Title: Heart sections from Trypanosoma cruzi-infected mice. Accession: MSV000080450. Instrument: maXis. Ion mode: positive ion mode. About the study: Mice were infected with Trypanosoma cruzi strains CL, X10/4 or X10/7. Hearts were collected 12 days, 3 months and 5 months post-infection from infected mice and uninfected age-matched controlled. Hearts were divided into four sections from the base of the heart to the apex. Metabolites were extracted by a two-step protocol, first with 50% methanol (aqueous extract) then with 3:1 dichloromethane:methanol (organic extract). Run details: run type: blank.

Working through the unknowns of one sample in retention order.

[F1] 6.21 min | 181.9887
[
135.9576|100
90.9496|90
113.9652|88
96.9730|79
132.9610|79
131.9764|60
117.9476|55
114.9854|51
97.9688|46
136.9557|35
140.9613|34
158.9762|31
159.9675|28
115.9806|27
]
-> Likely inorganic or metal-containing ion.

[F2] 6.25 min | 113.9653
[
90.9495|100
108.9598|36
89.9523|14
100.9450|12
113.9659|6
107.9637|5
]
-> Reads as iron adduct ion (FeC2H4NO+).

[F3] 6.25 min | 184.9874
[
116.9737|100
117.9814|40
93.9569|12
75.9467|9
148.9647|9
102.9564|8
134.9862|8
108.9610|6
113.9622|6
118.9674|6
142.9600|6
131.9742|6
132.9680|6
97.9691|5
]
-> Likely inorganic or metal-containing ion. A better scan would help confirm this.

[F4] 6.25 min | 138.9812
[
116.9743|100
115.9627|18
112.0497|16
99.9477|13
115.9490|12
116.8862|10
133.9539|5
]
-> Likely inorganic or metal-containing ion. A better scan would help confirm this.

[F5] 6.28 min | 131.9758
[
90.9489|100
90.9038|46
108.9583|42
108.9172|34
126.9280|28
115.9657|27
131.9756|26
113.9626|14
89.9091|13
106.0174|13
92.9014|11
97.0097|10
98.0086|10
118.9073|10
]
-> Likely inorganic or metal-containing ion.

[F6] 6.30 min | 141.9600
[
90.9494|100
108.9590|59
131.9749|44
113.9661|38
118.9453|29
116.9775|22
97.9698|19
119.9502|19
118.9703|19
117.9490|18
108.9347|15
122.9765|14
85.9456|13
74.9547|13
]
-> Likely inorganic or metal-containing ion.

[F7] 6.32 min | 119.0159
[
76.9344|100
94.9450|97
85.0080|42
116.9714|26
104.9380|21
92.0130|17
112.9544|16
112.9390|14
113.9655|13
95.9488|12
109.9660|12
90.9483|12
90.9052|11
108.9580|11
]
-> Likely inorganic or metal-containing ion. A better scan would help confirm this.

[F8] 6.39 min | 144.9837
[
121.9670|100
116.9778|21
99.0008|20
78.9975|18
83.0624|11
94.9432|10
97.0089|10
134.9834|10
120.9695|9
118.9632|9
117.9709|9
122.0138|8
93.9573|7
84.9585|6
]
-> Tentative composition C5H2N2NaS+. Some main peaks are unassigned, so the spectrum may be mixed.

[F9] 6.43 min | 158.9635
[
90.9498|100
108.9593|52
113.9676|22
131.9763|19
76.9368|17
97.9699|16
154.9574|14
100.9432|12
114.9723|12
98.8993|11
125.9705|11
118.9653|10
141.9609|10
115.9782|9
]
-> Likely inorganic or metal-containing ion.

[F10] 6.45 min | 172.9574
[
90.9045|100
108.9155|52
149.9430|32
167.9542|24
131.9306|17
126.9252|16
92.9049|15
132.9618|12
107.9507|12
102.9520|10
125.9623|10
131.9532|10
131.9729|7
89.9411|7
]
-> Likely inorganic or metal-containing ion.

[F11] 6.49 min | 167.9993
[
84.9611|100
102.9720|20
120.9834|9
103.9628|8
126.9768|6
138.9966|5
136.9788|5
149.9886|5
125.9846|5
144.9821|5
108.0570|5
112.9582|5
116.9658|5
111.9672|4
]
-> Likely inorganic or metal-containing ion.

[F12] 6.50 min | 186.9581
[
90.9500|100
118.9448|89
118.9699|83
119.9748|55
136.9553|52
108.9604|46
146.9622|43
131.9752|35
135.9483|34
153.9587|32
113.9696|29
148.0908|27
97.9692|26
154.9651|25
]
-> Likely inorganic or metal-containing ion. A better scan would help confirm this.

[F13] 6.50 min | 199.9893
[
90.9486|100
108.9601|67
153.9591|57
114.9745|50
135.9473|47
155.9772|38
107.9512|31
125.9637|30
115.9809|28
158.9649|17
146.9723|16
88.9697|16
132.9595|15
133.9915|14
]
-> Likely inorganic or metal-containing ion. A better scan would help confirm this.

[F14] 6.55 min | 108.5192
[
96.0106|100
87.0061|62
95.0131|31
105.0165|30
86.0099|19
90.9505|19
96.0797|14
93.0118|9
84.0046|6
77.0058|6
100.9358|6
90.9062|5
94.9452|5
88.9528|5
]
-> Formula: undetermined. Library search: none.

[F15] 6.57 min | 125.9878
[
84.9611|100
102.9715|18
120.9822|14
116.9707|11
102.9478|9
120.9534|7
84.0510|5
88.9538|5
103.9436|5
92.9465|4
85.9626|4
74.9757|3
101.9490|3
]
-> Reads as iron adduct ion (FeC3H6N2+). A better scan would help confirm this.

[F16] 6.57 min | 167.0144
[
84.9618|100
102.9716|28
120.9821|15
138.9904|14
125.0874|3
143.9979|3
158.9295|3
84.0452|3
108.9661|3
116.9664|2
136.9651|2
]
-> Likely inorganic or metal-containing ion.

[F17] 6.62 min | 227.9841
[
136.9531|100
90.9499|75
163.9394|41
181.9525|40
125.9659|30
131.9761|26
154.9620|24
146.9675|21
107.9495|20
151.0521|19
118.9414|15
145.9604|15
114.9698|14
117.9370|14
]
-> Likely inorganic or metal-containing ion.

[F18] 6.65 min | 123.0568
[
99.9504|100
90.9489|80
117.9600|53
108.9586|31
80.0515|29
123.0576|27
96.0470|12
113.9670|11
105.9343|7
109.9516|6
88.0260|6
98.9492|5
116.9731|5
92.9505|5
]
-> Losses from the precursor: HCN to 96.0470, HNCO to 80.0515. Formula: undetermined. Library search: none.

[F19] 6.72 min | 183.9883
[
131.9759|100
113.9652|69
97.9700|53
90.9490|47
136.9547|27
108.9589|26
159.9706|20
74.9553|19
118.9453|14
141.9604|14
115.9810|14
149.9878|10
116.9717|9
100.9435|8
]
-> Likely inorganic or metal-containing ion.

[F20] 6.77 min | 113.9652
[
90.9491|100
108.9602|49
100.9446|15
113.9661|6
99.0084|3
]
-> Reads as iron adduct ion (FeC2H4NO+). A better scan would help confirm this.

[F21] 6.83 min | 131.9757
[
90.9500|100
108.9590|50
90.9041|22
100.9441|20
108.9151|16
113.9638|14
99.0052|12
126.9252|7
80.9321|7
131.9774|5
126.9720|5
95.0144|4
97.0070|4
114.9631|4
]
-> Likely inorganic or metal-containing ion.

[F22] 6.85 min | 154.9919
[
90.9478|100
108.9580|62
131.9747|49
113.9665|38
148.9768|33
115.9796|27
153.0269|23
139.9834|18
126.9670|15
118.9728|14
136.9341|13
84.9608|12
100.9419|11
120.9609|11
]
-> Likely inorganic or metal-containing ion.

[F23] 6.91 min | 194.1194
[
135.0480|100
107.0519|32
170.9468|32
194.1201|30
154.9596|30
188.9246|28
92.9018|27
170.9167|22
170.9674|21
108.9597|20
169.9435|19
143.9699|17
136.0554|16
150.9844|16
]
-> Tentative composition C11H16NO2+. A better scan would help confirm this. Some main peaks are unassigned, so the spectrum may be mixed.

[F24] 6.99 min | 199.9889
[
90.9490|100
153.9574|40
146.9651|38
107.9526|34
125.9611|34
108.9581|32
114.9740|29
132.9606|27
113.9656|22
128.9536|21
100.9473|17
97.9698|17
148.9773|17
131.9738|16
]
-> Likely inorganic or metal-containing ion. A better scan would help confirm this.

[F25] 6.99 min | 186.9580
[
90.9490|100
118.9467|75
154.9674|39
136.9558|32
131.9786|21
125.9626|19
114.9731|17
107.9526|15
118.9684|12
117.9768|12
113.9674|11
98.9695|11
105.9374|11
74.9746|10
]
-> Likely inorganic or metal-containing ion.

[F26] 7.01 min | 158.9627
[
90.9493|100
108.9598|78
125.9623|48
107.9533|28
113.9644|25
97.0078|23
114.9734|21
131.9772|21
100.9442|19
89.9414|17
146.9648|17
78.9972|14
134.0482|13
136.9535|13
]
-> Likely inorganic or metal-containing ion.

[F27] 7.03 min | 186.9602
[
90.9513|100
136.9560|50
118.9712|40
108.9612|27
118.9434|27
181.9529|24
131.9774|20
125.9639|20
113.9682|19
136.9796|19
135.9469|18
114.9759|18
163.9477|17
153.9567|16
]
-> Likely inorganic or metal-containing ion.
